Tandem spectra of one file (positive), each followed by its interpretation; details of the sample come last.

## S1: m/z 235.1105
56.0497=34 (C3H6N+ (C6H13NO3S lost)) | 70.0651=25 (C4H8N+ (C5H11NO3S lost)) | 72.0807=100 (C4H10N+ (C5H9NO3S lost)) | 86.0963=71 (C5H12N+ (C4H7NO3S lost)) | 104.0527=30 (C4H10NS+ (C5H9NO3 lost)) | 110.0711=69 | 120.0806=28 (C8H10N+ (CH9NO3S lost)) | 147.0441=54 | 164.0737=45 (C6H14NO2S+ (C3H5NO lost)) | 235.1095=25 (C9H19N2O3S+ (precursor))
ID: Best ion formula, uncertain: C9H19N2O3S+. Class: Carboxylic acids and derivatives. Confidence 0.55. Elutes at 1.3 min.

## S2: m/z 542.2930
70.0651=100 (C4H8N+) | 72.0807=66 (C4H10N+) | 141.0656=11 (C6H9N2O2+) | 143.1177=40 (C7H15N2O+) | 171.1127=26 (C8H15N2O2+) | 187.1075=67 (C8H15N2O3+) | 258.1444=12 (C11H20N3O4+) | 267.0980=10 | 301.1499=16 (C12H21N4O5+) | 356.1922=28 (C15H26N5O5+ (C8H14N2O3 lost))
ID: Ion C23H40N7O8+, likely [M+H]+ of C23H39N7O8; structure open. Class: Polypeptides. Confidence 0.88. Elutes at 1.4 min.

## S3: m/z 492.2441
70.0651=100 (C4H8N+) | 72.0808=10 (C4H10N+) | 84.0443=12 (C4H6NO+) | 84.0807=13 (C5H10N+) | 86.0963=27 (C5H12N+) | 110.0712=10 (C5H8N3+) | 115.0867=10 (C5H11N2O+) | 120.0807=25 (C8H10N+) | 129.1027=9 (C6H13N2O+) | 279.1337=44 (C14H19N2O4+)
ID: Best ion formula, uncertain: C23H34N5O7+. This spectrum alone may not be enough to confirm it. Confidence 0.59. Elutes at 1.9 min.
Ranked candidates for C23H33N5O7 [M+H]+: CC(C)C(NC(=O)CN)C(=O)N1CC(O)CC1C(=O)NCC(=O)NC(Cc1ccccc1)C(=O)O (in silico), p=0.10 | something else, p=0.90

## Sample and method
Organism or sample type: Mus musculus
Mass spectrometer: Q Exactive
Material: stomach tissue
Method: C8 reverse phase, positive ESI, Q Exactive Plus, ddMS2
Dataset: Mice GIMap Stomach Positive
